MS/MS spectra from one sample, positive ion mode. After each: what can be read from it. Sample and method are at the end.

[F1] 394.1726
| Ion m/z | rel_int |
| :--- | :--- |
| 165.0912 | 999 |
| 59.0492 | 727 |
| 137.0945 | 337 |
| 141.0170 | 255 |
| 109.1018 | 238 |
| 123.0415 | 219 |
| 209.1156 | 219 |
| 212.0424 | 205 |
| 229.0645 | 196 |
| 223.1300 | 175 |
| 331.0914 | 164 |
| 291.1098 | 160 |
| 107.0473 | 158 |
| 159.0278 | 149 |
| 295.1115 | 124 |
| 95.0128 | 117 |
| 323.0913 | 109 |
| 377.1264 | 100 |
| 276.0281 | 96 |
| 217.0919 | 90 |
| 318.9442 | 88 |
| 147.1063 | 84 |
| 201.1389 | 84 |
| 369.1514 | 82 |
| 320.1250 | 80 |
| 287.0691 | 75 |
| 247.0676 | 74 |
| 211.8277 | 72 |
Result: Fragments with one fitting formula: 109.1018 C8H13+, 95.0128 C5H3O2+, 59.0492 C3H7O+. Formula: undetermined. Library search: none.

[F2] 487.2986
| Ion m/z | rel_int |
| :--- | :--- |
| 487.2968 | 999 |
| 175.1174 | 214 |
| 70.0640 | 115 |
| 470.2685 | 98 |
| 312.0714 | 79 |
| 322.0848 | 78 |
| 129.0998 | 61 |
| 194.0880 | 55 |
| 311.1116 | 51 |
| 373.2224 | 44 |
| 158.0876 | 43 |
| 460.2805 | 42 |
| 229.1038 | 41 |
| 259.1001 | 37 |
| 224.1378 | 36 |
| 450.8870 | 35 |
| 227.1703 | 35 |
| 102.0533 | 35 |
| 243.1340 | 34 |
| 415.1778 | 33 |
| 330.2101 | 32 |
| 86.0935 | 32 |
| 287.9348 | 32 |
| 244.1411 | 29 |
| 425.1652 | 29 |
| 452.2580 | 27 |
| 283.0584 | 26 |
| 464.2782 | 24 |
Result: Fragments with one fitting formula: 70.0640 C4H8N+. Often a marker: 70.0640 (proline immonium); isomers are possible. Formula: undetermined. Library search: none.

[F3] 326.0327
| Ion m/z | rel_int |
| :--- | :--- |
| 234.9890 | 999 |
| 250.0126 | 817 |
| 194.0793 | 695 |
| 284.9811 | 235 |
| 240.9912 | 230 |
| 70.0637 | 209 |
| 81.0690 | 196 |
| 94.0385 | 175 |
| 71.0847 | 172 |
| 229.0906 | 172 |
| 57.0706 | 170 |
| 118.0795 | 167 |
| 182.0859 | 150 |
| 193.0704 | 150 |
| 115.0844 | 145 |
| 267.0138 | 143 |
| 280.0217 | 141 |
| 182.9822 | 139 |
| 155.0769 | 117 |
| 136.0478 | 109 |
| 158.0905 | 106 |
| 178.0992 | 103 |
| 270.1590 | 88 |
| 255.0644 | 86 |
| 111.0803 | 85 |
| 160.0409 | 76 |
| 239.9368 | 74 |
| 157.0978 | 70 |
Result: Fragments with one fitting formula: 71.0847 C5H11+, 70.0637 C4H8N+, 57.0706 C4H9+. Often a marker: 70.0637 (proline immonium); isomers are possible. Formula: undetermined. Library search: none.

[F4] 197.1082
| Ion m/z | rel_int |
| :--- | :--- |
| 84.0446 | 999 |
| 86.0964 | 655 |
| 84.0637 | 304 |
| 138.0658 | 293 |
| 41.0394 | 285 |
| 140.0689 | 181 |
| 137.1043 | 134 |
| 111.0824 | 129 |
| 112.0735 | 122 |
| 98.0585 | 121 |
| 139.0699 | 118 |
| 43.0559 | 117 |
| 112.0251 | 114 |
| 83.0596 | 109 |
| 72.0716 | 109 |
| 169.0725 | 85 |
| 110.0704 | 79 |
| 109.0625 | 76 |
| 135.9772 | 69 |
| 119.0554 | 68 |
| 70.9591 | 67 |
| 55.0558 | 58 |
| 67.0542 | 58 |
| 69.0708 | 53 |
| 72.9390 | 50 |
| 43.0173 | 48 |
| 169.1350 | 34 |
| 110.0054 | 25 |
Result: Fragments with one fitting formula: 69.0708 C5H9+, 67.0542 C5H7+, 41.0394 C3H5+. Formula: undetermined. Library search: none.

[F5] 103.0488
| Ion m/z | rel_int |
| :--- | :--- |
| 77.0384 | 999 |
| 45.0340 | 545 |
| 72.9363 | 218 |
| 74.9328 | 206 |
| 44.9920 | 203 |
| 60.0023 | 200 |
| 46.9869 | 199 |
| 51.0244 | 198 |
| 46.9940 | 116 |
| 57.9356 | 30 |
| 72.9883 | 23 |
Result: Mass differences fit C4H8 to 46.9869. Fragments with one fitting formula: 45.0340 C2H5O+. Formula: undetermined. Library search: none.

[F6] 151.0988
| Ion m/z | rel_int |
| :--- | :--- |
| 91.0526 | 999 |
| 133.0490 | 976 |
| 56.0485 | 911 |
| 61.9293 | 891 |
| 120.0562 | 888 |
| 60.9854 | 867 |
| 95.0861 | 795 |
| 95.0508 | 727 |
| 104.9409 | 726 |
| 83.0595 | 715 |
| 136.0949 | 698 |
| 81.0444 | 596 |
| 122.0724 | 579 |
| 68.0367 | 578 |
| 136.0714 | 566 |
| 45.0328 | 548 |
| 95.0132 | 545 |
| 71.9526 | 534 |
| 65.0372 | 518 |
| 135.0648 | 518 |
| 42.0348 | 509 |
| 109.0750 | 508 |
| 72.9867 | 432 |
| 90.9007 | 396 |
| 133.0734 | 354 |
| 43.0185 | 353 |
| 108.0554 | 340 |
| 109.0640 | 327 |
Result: Mass differences fit CH5N to 120.0562. Fragments with one fitting formula: 95.0861 C7H11+, 81.0444 C4H5N2+, 56.0485 C3H6N+, 42.0348 C2H4N+. Formula: undetermined. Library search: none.

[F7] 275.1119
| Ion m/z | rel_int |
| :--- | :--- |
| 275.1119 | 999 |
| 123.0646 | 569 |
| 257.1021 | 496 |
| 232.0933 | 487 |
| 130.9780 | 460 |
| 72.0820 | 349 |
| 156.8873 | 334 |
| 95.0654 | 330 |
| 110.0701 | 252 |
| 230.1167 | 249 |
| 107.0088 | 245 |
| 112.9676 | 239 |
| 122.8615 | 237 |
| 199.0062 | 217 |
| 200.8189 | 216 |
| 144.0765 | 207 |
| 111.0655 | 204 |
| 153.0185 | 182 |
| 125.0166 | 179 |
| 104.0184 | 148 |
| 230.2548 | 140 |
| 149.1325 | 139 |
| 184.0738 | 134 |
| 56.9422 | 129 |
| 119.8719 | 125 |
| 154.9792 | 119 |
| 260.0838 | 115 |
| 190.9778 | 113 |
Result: Mass differences fit H2O to 257.1021. Fragments with one fitting formula: 149.1325 C11H17+, 111.0655 C4H7N4+. Formula candidates: C13H15N4O3+ (score 0.08, explains 39%). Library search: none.

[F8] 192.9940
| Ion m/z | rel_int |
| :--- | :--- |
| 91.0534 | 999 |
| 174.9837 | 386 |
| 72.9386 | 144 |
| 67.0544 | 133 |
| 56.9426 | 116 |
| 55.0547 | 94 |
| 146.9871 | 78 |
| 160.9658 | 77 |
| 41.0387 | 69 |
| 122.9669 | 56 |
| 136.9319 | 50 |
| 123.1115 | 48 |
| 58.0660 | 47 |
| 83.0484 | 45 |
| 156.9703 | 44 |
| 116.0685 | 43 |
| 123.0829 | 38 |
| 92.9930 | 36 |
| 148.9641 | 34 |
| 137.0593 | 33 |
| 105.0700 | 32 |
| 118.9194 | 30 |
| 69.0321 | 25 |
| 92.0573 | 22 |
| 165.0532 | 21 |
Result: Mass differences fit H2O to 174.9837. Formula: undetermined. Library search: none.

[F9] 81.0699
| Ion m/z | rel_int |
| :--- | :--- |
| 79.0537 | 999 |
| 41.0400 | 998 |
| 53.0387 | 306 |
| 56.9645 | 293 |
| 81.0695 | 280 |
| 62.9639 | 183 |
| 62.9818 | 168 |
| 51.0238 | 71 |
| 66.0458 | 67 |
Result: The ion at 41.0400 would be the monomer if this is a proton-bound dimer. Mass differences fit C2H4 to 53.0387. Fragments with one fitting formula: 79.0537 C6H7+, 53.0387 C4H5+, 51.0238 C4H3+. Formula: undetermined. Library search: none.

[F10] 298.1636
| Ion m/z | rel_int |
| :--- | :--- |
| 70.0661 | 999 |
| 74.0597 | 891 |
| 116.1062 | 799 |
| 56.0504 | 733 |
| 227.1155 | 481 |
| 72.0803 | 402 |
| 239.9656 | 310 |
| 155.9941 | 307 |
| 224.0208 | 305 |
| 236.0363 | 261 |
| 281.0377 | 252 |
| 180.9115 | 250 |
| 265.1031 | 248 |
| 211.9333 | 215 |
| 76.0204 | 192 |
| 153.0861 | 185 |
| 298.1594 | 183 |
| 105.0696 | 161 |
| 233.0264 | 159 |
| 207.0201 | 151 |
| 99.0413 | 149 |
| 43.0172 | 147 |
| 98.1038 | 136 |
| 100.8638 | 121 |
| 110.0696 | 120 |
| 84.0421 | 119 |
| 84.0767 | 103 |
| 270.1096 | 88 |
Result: Likely formula C15H23NO5 ([M+H]+, ion C15H24NO5+). Confidence 0.79.
Peak assignments: 43.0172 = C2H3O+; 56.0504 = C3H6N+; 70.0661 = C4H8N+; 72.0803 = C4H10N+; 74.0597 = C3H8NO+; 105.0696 = C8H9+; 116.1062 = C6H14NO+
Ranked candidates for C15H23NO5 [M+H]+: COC(=O)c1ccc(OCC(O)CNC(C)C)c(OC)c1 0.12; COCC(=O)c1ccc(OCC(O)CNC(C)C)c(O)c1 (in silico) 0.05; not listed 0.83

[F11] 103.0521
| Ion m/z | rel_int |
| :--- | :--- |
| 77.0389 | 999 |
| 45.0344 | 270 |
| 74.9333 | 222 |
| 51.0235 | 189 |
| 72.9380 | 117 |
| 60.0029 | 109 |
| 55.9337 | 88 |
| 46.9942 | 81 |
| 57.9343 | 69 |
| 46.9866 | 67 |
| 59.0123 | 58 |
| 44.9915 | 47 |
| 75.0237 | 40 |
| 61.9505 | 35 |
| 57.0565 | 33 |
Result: Ion formula probably C8H7+. Confidence 0.69.
Peak assignments: 51.0235 = C4H3+ (loss of C4H4); 77.0389 = C6H5+ (loss of C2H2)

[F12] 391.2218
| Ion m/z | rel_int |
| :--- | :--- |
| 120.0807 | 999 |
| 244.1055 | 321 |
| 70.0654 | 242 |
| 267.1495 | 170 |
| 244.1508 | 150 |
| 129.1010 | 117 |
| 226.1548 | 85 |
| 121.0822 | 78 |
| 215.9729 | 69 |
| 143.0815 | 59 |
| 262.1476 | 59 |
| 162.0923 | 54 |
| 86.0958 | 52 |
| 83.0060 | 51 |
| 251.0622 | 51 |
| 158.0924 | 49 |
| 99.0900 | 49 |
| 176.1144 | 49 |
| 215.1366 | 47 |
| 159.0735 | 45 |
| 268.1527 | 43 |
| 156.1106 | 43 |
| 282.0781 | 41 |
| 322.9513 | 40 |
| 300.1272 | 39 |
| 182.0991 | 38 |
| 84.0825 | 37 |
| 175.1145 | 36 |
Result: Fragments with one fitting formula: 120.0807 C8H10N+, 86.0958 C5H12N+, 70.0654 C4H8N+. Often a marker: 120.0807 (phenylalanine immonium), 70.0654 (proline immonium); isomers are possible. Formula: undetermined. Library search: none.

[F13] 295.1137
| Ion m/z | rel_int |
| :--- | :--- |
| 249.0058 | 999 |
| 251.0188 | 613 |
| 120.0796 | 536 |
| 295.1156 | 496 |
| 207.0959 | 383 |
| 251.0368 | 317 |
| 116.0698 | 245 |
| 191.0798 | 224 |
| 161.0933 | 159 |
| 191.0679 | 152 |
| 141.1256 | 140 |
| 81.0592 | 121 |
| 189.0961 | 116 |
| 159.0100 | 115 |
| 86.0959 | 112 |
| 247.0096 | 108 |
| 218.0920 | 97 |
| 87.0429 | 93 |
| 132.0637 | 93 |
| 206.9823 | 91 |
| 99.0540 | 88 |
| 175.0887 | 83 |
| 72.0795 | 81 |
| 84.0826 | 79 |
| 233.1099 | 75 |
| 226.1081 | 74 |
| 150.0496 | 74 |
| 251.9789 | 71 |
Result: Fragments with one fitting formula: 116.0698 C5H10NO2+, 87.0429 C4H7O2+, 86.0959 C5H12N+, 72.0795 C4H10N+. Formula: undetermined. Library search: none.

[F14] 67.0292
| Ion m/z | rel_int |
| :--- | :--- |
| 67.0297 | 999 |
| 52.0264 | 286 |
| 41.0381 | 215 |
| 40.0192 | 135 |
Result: Ion formula C3H3N2+; adduct and structure open. May be an in-source fragment.

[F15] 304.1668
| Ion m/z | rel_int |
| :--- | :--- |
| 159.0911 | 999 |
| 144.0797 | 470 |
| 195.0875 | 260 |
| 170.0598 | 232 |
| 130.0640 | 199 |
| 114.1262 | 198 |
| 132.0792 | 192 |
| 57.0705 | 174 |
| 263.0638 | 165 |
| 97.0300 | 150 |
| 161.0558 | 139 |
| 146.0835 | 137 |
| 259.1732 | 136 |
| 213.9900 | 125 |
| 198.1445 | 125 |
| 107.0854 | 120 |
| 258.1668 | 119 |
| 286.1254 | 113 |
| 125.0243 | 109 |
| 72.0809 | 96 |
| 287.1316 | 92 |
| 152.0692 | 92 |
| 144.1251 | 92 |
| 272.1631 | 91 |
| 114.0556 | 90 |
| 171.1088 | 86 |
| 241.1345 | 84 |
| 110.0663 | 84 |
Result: Fragments with one fitting formula: 159.0911 C10H11N2+, 125.0243 C6H5O3+, 114.1262 C7H16N+, 114.0556 C5H8NO2+, 107.0854 C8H11+, 72.0809 C4H10N+, 57.0705 C4H9+. Often a marker: 159.0911 (tryptophan immonium); isomers are possible. Formula: undetermined. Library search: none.

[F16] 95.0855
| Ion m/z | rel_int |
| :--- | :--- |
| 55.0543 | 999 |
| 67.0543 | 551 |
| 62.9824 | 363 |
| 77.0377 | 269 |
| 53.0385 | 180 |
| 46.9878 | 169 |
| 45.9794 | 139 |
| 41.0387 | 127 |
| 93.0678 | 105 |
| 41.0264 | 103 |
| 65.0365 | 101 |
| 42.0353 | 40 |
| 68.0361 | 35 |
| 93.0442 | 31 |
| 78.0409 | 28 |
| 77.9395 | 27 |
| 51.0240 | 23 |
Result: Ion formula C7H11+; adduct and structure open. A better scan would help confirm this. Confidence 0.95.
Peak assignments: 41.0387 = C3H5+ (loss of C4H6); 53.0385 = C4H5+ (loss of C3H6); 55.0543 = C4H7+ (loss of C3H4); 67.0543 = C5H7+ (loss of C2H4)

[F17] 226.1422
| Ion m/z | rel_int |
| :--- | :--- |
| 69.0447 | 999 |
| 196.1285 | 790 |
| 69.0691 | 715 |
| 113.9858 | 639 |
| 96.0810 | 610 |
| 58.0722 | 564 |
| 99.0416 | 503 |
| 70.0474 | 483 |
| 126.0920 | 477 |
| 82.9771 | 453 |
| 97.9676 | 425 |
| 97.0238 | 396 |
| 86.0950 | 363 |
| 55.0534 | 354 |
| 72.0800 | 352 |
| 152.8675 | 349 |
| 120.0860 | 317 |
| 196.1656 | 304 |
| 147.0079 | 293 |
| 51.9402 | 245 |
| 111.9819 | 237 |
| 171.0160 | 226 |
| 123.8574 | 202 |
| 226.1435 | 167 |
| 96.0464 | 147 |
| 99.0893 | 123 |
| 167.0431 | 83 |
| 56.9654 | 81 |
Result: Fragments with one fitting formula: 96.0810 C6H10N+, 86.0950 C5H12N+, 72.0800 C4H10N+, 69.0691 C5H9+, 55.0534 C4H7+. Often a marker: 86.0950 (leucine or isoleucine immonium); isomers are possible. Formula: undetermined. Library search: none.

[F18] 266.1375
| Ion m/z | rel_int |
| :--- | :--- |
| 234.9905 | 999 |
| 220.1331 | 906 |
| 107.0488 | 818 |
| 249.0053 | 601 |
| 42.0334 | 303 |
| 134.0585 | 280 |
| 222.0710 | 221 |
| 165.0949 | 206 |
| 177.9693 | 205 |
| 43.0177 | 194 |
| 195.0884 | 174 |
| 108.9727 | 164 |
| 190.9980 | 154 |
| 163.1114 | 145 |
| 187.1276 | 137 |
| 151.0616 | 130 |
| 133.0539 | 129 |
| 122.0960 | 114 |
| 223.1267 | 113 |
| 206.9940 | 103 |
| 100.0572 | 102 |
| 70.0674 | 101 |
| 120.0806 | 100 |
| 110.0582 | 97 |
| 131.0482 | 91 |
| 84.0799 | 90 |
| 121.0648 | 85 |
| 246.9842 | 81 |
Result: Ion formula probably C14H20NO4+.

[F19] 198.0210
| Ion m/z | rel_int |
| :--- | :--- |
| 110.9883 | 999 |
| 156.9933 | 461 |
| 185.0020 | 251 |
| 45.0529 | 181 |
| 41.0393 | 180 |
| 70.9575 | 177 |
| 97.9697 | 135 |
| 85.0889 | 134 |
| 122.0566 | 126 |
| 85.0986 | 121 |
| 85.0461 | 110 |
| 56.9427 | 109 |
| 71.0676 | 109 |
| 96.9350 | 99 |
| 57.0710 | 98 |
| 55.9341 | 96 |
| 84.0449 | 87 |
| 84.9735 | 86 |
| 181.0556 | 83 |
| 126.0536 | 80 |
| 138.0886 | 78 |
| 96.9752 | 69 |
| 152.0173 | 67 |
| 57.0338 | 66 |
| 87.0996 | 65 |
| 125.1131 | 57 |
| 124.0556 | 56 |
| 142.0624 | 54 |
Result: Fragments with one fitting formula: 84.0449 C4H6NO+, 57.0338 C3H5O+, 41.0393 C3H5+. Formula: undetermined. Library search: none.

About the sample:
Organism or sample type: Homo sapiens
Mass spectrometer: 6545 Q-TOF LC/MS
Data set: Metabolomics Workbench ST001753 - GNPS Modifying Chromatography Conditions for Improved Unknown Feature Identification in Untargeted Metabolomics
Tags: GNPS
